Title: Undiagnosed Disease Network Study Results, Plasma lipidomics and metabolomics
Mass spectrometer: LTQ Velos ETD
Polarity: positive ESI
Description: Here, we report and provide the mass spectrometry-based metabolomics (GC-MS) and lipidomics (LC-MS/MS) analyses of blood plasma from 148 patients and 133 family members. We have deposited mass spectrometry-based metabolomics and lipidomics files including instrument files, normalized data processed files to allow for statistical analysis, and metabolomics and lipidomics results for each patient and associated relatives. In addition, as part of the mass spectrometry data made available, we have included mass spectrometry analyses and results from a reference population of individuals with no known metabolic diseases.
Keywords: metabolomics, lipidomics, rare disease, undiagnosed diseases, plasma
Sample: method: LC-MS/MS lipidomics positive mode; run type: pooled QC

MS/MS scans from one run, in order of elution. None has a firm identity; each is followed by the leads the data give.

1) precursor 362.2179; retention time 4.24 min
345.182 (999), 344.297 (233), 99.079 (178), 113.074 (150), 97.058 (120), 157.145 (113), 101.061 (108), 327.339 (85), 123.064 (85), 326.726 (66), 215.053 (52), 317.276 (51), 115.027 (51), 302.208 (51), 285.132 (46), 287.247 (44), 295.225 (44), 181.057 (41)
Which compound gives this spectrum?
Ion formula C17H32NO7+; adduct and structure open. A better scan would help confirm this. Much of the strong signal is not assigned to this ion.

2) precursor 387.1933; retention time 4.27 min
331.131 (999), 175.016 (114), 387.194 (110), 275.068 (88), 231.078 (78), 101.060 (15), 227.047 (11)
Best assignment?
Neutral losses: C4H8 to 331.131. Tentative formulas, best first: C19H32O6P+ (score 0.56, explains 100%). Under C19H32O6P+: peaks explained: 331.131 C15H24O6P+, 275.068 C11H16O6P+, 231.078 C10H16O4P+, 175.016 C6H8O4P+.

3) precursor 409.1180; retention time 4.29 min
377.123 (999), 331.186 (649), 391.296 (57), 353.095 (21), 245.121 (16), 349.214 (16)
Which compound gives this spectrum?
Reads as metal adduct ion. A better scan would help confirm this. Estimated probability 0.79.
